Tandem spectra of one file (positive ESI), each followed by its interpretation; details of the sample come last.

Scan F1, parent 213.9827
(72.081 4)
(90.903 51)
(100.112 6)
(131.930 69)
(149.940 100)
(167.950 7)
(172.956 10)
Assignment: Reads as inorganic or metal-containing ion. Elutes at 9.3 min.

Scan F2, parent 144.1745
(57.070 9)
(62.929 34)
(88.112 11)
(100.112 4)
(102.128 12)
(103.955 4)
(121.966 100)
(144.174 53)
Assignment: Tentative composition C9H22N+. Some main peaks are unassigned, so the spectrum may be mixed. Elutes at 9.2 min.

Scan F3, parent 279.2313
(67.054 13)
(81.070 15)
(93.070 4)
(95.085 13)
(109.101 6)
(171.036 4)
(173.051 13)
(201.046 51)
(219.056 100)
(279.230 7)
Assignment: The ion is C18H31O2+. Elutes at 8.8 min.

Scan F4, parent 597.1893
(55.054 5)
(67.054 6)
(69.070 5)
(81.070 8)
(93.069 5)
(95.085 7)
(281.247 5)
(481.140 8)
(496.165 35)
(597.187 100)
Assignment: Tentative composition C30H34Cl2F3N2O3+. Elutes at 9.0 min.
Annotated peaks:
  m/z 597.187 precursor
  m/z 481.140 C25H26Cl2F3N2+
  m/z 95.085 C7H11+
  m/z 93.069 C7H9+
  m/z 81.070 C6H9+
  m/z 69.070 C5H9+
  m/z 67.054 C5H7+
  m/z 55.054 C4H7+

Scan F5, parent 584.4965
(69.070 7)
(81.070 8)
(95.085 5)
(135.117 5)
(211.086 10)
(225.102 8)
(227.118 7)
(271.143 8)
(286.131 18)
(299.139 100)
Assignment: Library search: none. No formula scored well. Small ions: 135.117 C10H15+, 95.085 C7H11+, 81.070 C6H9+, 69.070 C5H9+. Elutes at 9.1 min.

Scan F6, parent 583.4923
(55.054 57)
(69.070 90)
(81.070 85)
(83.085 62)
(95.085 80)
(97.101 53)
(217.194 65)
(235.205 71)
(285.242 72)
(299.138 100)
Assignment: Tentative composition C35H67O6+. This ion alone may not settle the call. Elutes at 9.0 min.
Annotated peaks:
  m/z 285.242 C17H33O3+
  m/z 235.205 C16H27O+
  m/z 217.194 C16H25+
  m/z 97.101 C7H13+
  m/z 95.085 C7H11+
  m/z 83.085 C6H11+
  m/z 81.070 C6H9+
  m/z 69.070 C5H9+
  m/z 55.054 C4H7+

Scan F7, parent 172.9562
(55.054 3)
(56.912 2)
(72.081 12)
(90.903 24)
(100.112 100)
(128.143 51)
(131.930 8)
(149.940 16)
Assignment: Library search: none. No formula scored well. Elutes at 9.3 min.

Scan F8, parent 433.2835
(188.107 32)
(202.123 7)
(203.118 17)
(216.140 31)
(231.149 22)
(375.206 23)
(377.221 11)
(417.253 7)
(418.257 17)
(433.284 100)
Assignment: [M+H]+ of C28H36N2O2, probably CCOc1ccc2c(c1)C(C)=CC(C)(C)N2c1cc(OCC)cc2c1NC(C)(C)C=C2C. Elutes at 9.0 min.
Possible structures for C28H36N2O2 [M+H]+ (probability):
  0.80 CCOc1ccc2c(c1)C(C)=CC(C)(C)N2c1cc(OCC)cc2c1NC(C)(C)C=C2C
  0.20 not listed
Annotated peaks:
  m/z 433.284 precursor
  m/z 417.253 C27H33N2O2+ (CH4 lost)
  m/z 377.221 C24H29N2O2+ (C4H8 lost)
  m/z 375.206 C24H27N2O2+ (C4H10 lost)
  m/z 231.149 C14H19N2O+
  m/z 203.118 C12H15N2O+
  m/z 202.123 C13H16NO+
  m/z 188.107 C12H14NO+

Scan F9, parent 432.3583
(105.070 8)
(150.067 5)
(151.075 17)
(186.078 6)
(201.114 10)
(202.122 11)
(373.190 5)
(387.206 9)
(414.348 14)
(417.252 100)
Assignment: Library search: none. No formula scored well. Losses from the precursor: H2O to 414.348. Small ions: 105.070 C8H9+. Elutes at 9.0 min.

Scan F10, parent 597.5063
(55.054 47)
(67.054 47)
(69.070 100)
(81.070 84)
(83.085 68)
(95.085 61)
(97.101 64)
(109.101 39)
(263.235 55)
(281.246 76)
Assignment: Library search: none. No formula scored well. Small ions: 109.101 C8H13+, 97.101 C7H13+, 95.085 C7H11+, 83.085 C6H11+, 81.070 C6H9+, 69.070 C5H9+, 67.054 C5H7+, 55.054 C4H7+. Elutes at 8.8 min.

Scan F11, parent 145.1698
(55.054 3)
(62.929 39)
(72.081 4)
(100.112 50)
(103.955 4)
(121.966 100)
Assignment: C8H21N2+; most likely C8H20N2 as [M+H]+. No structure assigned. Some main peaks are unassigned, so the spectrum may be mixed. Elutes at 9.1 min.

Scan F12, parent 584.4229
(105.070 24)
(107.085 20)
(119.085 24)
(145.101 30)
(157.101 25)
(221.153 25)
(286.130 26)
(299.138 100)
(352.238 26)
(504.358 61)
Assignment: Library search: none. No formula scored well. Small ions: 157.101 C12H13+, 145.101 C11H13+, 119.085 C9H11+, 107.085 C8H11+, 105.070 C8H9+. Elutes at 8.9 min.

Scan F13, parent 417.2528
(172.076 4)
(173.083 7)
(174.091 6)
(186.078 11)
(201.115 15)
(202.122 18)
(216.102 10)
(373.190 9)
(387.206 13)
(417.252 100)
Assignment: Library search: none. Ranked ion formulas (unconfirmed): C27H33N2O2+ (score 0.25, explains 85%). Elutes at 9.0 min.

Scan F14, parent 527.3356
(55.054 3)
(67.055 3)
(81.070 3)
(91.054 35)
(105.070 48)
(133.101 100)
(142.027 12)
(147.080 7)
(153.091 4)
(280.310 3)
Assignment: Tentative composition C32H47O6+. Elutes at 9.1 min.
Annotated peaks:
  m/z 147.080 C10H11O+
  m/z 142.027 C6H6O4+•
  m/z 133.101 C10H13+
  m/z 105.070 C8H9+
  m/z 91.054 C7H7+

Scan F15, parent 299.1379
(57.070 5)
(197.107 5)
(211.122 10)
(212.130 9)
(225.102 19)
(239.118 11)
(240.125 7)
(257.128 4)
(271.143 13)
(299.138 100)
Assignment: C17H19N2O3+; most likely C17H18N2O3 as [M+H]+. No structure assigned. Elutes at 9.0 min.
Annotated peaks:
  m/z 299.138 precursor
  m/z 271.143 C16H19N2O2+ (CO lost)
  m/z 257.128 C15H17N2O2+ (C2H2O lost)
  m/z 240.125 C15H16N2O+•
  m/z 239.118 C15H15N2O+ (C2H4O2 lost)
  m/z 225.102 C14H13N2O+ (C3H6O2 lost)
  m/z 212.130 C14H16N2+•
  m/z 211.122 C14H15N2+ (C3H4O3 lost)
  m/z 197.107 C13H13N2+
  m/z 57.070 C4H9+

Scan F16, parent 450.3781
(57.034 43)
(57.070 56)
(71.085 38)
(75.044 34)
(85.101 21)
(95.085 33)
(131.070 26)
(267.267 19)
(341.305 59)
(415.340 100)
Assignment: [M+NH4]+ of C24H48O6; a weak lead is 3-(2,3-Dihydroxypropoxy)-2-hydroxypropyl stearate, CCCCCCCCCCCCCCCCCC(=O)OCC(O)COCC(O)CO or something close to it. Class: Glycerolipids. Elutes at 8.8 min.
Possible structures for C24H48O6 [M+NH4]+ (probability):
  0.53 3-(2,3-Dihydroxypropoxy)-2-hydroxypropyl stearate, CCCCCCCCCCCCCCCCCC(=O)OCC(O)COCC(O)CO
  0.09 CCCCCCCCCCCCCCCCCC(=O)OC(CO)COCC(O)CO
  0.05 CC(C)CCCCCCCCCCCCCCC(=O)OCC(O)COCC(O)CO
  0.03 [2-(2,3-dihydroxypropoxy)-3-hydroxypropyl] octadecanoate, CCCCCCCCCCCCCCCCCC(=O)OCC(CO)OCC(O)CO
  0.30 not listed
Annotated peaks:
  m/z 415.340 C24H47O5+ (H2O + NH3 lost)
  m/z 341.305 C21H41O3+
  m/z 131.070 C6H11O3+
  m/z 95.085 C7H11+
  m/z 85.101 C6H13+
  m/z 75.044 C3H7O2+
  m/z 71.085 C5H11+
  m/z 57.070 C4H9+
  m/z 57.034 C3H5O+

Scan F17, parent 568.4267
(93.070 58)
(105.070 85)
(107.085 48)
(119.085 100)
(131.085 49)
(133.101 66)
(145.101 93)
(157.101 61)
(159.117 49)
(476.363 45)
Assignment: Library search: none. No formula scored well. Small ions: 159.117 C12H15+, 157.101 C12H13+, 145.101 C11H13+, 133.101 C10H13+, 131.085 C10H11+, 119.085 C9H11+, 107.085 C8H11+, 105.070 C8H9+, 93.070 C7H9+. Elutes at 9.0 min.

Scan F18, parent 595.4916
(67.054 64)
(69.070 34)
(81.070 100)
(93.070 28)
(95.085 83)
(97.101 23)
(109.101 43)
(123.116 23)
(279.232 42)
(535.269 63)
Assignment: Tentative composition C36H67O6+. Elutes at 8.8 min.
Annotated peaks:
  m/z 279.232 C18H31O2+
  m/z 123.116 C9H15+
  m/z 109.101 C8H13+
  m/z 97.101 C7H13+
  m/z 95.085 C7H11+
  m/z 93.070 C7H9+
  m/z 81.070 C6H9+
  m/z 69.070 C5H9+
  m/z 67.054 C5H7+

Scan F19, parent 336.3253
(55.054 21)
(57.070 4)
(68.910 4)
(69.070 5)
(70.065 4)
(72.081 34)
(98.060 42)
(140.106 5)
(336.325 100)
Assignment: C22H42NO+; most likely C22H41NO as [M+H]+. No structure assigned. Elutes at 9.2 min.
Annotated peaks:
  m/z 336.325 precursor
  m/z 140.106 C8H14NO+
  m/z 98.060 C5H8NO+
  m/z 72.081 C4H10N+
  m/z 70.065 C4H8N+
  m/z 69.070 C5H9+
  m/z 57.070 C4H9+
  m/z 55.054 C4H7+

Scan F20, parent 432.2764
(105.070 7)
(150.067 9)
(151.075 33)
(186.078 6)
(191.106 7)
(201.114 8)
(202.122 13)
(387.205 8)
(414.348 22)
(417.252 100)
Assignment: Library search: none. Ranked ion formulas (unconfirmed): C25H38NO5+ (score 0.34, explains 85%). Small ions: 105.070 C8H9+. Elutes at 8.9 min.

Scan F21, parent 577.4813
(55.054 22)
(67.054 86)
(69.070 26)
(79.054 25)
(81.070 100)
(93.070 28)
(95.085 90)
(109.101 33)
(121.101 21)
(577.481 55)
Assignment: Tentative composition C36H65O5+. A better scan would help confirm this. Elutes at 8.9 min.
Annotated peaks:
  m/z 577.481 precursor
  m/z 121.101 C9H13+
  m/z 109.101 C8H13+
  m/z 95.085 C7H11+
  m/z 93.070 C7H9+
  m/z 81.070 C6H9+
  m/z 79.054 C6H7+
  m/z 69.070 C5H9+
  m/z 67.054 C5H7+
  m/z 55.054 C4H7+

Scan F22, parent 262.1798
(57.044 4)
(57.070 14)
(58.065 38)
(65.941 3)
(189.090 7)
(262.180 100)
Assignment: The ion is C16H24NO2+. Elutes at 9.1 min.
Possible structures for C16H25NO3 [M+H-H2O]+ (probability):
  0.30 Axomadol, COc1cccc(C2(O)CC(O)CCC2CN(C)C)c1
  0.70 not listed
Annotated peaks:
  m/z 262.180 precursor
  m/z 189.090 C12H13O2+ (C4H11N lost)
  m/z 58.065 C3H8N+
  m/z 57.070 C4H9+

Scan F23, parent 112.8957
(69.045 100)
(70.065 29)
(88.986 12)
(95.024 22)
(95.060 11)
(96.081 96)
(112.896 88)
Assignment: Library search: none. No formula scored well. Elutes at 9.3 min.

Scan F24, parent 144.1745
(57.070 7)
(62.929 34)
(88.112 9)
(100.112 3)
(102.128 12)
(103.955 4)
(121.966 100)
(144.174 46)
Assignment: Tentative composition C9H22N+. Some main peaks are unassigned, so the spectrum may be mixed. Elutes at 8.8 min.

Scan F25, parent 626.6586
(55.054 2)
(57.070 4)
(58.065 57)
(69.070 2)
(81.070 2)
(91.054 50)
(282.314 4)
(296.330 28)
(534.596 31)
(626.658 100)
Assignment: [M]+ of C44H84N; a weak lead is benzyl-methyl-dioctadecylazanium, CCCCCCCCCCCCCCCCCC[N+](C)(CCCCCCCCCCCCCCCCCC)Cc1ccccc1 or something close to it. Class: Benzene and substituted derivatives. Elutes at 8.8 min.
Possible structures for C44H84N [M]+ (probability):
  0.67 benzyl-methyl-dioctadecylazanium, CCCCCCCCCCCCCCCCCC[N+](C)(CCCCCCCCCCCCCCCCCC)Cc1ccccc1
  0.33 not listed
Annotated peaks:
  m/z 626.658 precursor
  m/z 534.596 C37H76N+ (C7H8 lost)
  m/z 296.330 C20H42N+
  m/z 282.314 C19H40N+
  m/z 91.054 C7H7+
  m/z 58.065 C3H8N+
  m/z 57.070 C4H9+

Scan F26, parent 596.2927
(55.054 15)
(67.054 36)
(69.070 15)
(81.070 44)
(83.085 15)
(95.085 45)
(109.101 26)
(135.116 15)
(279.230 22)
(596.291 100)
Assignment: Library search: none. No formula scored well. Small ions: 135.116 C10H15+, 109.101 C8H13+, 95.085 C7H11+, 83.085 C6H11+, 81.070 C6H9+, 69.070 C5H9+, 67.054 C5H7+, 55.054 C4H7+. Elutes at 8.8 min.

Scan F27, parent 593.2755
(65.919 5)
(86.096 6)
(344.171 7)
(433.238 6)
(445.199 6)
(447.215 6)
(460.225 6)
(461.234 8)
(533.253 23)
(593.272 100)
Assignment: Tentative composition C35H37N4O5+. A better scan would help confirm this. Elutes at 8.9 min.
Annotated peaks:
  m/z 593.272 precursor
  m/z 533.253 C33H33N4O3+ (C2H4O2 lost)
  m/z 461.234 C30H29N4O+
  m/z 445.199 C28H29O5+
  m/z 344.171 C19H24N2O4+•
  m/z 86.096 C5H12N+

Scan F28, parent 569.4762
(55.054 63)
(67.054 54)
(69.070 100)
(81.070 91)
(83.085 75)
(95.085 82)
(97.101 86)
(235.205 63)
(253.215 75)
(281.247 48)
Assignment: Tentative composition C34H65O6+. Elutes at 8.9 min.
Annotated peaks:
  m/z 281.247 C18H33O2+
  m/z 253.215 C16H29O2+
  m/z 235.205 C16H27O+
  m/z 97.101 C7H13+
  m/z 95.085 C7H11+
  m/z 83.085 C6H11+
  m/z 81.070 C6H9+
  m/z 69.070 C5H9+
  m/z 67.054 C5H7+
  m/z 55.054 C4H7+

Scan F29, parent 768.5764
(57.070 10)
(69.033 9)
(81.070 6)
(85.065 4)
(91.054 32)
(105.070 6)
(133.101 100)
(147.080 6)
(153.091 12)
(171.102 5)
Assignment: C47H78NO7+; most likely C47H74O7 as [M+NH4]+. No structure assigned. Elutes at 8.8 min.
Possible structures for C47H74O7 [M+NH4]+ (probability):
  0.08 CCCCCCCCCCCCCCCCCC(=O)OCC(O)C1OC(c2ccc(CCC)cc2)OC2C(CCC)OC(c3ccc(CCC)cc3)OC12 (in silico)
  0.05 CCCCCCCCCCCCCCCCCC(=O)OC(CO)C1OC(c2ccc(CCC)cc2)OC2C(CCC)OC(c3ccc(CCC)cc3)OC12 (in silico)
  0.87 not listed
Annotated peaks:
  m/z 171.102 C9H15O3+
  m/z 153.091 C9H13O2+
  m/z 147.080 C10H11O+
  m/z 133.101 C10H13+
  m/z 105.070 C8H9+
  m/z 91.054 C7H7+
  m/z 85.065 C5H9O+
  m/z 81.070 C6H9+
  m/z 69.033 C4H5O+
  m/z 57.070 C4H9+

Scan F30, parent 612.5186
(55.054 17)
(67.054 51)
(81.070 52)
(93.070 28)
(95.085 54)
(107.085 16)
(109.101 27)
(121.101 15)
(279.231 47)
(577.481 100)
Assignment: Tentative composition C36H70NO6+. Elutes at 9.0 min.
Annotated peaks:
  m/z 577.481 C36H65O5+ (H2O + NH3 lost)
  m/z 279.231 C18H31O2+
  m/z 121.101 C9H13+
  m/z 109.101 C8H13+
  m/z 107.085 C8H11+
  m/z 95.085 C7H11+
  m/z 93.070 C7H9+
  m/z 81.070 C6H9+
  m/z 67.054 C5H7+
  m/z 55.054 C4H7+

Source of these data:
Sample origin: Mus musculus
Instrument: Q Exactive
Study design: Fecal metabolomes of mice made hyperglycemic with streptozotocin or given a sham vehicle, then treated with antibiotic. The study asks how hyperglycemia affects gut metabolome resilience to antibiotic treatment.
Strain: C57BL/6J
Method: Q Exactive
Material: feces
Data set: Hyperglycemic Gut Antibiotic Resilience
Keywords: amoxicillin, streptozotocin, mice, hyperglycemia
